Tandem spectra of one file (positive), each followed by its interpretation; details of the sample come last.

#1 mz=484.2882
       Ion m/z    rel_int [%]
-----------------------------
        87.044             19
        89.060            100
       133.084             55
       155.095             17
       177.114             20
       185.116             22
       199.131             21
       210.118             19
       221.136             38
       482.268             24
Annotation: Best ion formula, uncertain: C20H42N3O10+. Confidence 0.58. Elutes at 226 s.
Assigned peaks: 87.044 = C4H7O2+; 89.060 = C4H9O2+; 177.114 = C11H15NO+•; 185.116 = C10H17O3+
Possible structures for C20H41N3O10 [M+H]+ (probability): [N-]=[N+]=NCCOCCOCCOCCOCCOCCOCCOCCOCCOCCO 42%; something else 58%

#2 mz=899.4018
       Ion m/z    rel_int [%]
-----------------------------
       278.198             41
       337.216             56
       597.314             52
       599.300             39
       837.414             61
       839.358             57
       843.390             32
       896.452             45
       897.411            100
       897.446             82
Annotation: Formula: undetermined. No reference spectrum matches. Elutes at 342 s.

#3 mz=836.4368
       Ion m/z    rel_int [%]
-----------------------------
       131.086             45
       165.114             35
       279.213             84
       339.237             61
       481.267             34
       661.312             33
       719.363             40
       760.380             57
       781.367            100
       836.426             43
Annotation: Fragments with one fitting formula: 131.086 C10H11+. Formula: undetermined. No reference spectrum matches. Elutes at 360 s.

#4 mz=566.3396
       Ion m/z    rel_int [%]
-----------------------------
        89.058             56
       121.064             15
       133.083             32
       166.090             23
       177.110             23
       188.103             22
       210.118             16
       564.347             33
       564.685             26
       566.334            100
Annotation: Formula: undetermined. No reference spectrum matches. Elutes at 370 s.

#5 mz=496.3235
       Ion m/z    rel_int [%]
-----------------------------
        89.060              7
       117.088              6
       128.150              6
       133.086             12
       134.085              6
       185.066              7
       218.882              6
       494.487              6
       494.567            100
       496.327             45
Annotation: Fragments with one fitting formula: 133.086 C6H13O3+, 89.060 C4H9O2+. Formula: undetermined. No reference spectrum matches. Elutes at 460 s.

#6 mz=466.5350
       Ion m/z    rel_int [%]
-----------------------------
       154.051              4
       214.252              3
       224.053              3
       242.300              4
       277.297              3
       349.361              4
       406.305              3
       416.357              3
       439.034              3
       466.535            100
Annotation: Best ion formula, uncertain: C32H68N+. This scan alone may not settle the call. Elutes at 464 s.

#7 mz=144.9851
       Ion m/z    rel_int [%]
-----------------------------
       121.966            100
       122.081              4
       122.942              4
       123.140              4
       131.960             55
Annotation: Likely inorganic or metal-containing ion. Confidence 0.80. Elutes at 485 s.

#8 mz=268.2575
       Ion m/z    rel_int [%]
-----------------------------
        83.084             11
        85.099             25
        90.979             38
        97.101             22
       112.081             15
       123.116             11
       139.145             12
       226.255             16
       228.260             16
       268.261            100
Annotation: Formula: undetermined. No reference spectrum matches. Elutes at 591 s.

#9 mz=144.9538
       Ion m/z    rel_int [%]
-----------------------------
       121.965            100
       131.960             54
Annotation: Likely inorganic or metal-containing ion. Confidence 0.65. Elutes at 603 s.

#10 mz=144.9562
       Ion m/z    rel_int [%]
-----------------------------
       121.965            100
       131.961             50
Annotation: Likely inorganic or metal-containing ion. Confidence 0.80. Elutes at 619 s.

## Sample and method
Organism or sample type: Homo sapiens
Acquired on: maXis impact HD
Study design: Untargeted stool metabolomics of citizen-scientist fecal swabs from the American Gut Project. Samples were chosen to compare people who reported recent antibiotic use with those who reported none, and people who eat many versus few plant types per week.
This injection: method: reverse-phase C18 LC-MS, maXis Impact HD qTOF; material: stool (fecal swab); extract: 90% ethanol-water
Dataset: American Gut Phase 1 - Metabolomics
Keywords: human, stool, fecal, metabolome
